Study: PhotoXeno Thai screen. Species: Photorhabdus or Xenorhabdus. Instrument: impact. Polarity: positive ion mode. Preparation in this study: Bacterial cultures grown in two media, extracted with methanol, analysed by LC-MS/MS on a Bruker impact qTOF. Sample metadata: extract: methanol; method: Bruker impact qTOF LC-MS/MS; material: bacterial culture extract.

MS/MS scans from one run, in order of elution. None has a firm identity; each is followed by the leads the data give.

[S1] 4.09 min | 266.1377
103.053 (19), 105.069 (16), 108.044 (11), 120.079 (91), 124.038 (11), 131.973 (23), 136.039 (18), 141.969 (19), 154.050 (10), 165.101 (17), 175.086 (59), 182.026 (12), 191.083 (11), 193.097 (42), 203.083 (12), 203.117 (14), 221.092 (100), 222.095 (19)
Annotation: Mass differences fit C6H10O4 to 120.079.

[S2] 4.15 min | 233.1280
96.043 (13, C5H6NO+), 100.038 (6, C4H6NO2+), 100.111 (33), 111.018 (7, C4H3N2O2+), 114.090 (8, C6H12NO+), 122.023 (15, C6H4NO2+), 128.062 (6), 128.107 (6, C7H14NO+), 129.069 (21, C10H9+), 131.086 (6, C10H11+), 132.081 (7, C9H10N+), 139.049 (39, C6H7N2O2+ loss of C7H10), 140.033 (5), 146.096 (7, C10H12N+ loss of C3H5NO2), 157.066 (5, C11H9O+ loss of C2H8N2O), 174.091 (100, C11H12NO+ loss of C2H5NO), 175.094 (9), 202.078 (5)
Annotation: Best ion formula, uncertain: C13H17N2O2+. A better scan would help confirm this. Estimated probability 0.80.

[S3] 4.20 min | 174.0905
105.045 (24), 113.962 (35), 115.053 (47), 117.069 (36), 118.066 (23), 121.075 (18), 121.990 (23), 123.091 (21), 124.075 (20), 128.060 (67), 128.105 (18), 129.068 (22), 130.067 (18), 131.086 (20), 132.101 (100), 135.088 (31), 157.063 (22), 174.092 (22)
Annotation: Best ion formula, uncertain: C11H12NO+. Much of the strong signal is not assigned to this ion.

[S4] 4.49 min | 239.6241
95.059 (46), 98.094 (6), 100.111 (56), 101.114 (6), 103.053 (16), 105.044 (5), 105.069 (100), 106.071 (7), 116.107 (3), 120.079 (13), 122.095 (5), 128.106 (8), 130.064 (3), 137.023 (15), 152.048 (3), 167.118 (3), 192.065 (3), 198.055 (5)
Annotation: Unknown.

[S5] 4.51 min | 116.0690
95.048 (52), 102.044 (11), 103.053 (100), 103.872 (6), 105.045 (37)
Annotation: Best ion formula, uncertain: C5H10NO2+. Possibly formed in the source. Much of the strong signal is not assigned to this ion.

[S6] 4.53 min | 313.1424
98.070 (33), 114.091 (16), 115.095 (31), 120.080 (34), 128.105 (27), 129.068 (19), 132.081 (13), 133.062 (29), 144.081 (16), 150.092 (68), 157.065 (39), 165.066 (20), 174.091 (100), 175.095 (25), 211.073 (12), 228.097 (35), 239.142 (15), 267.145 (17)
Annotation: Mass differences fit C2H2O3 to 239.142. Low-mass fragments fit 115.095 C4H11N4+.

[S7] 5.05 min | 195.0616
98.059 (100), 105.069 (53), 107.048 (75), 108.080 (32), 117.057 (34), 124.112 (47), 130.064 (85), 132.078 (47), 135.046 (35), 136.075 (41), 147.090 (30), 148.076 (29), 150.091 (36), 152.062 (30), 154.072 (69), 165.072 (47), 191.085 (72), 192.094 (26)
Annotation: Unknown.

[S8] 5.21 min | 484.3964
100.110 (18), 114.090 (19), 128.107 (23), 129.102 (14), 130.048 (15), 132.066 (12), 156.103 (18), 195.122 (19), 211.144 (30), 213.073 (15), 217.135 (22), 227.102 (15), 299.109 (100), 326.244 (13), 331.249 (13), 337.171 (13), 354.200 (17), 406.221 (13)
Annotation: Low-mass fragments fit 156.103 C8H14NO2+, 100.110 C6H14N+.
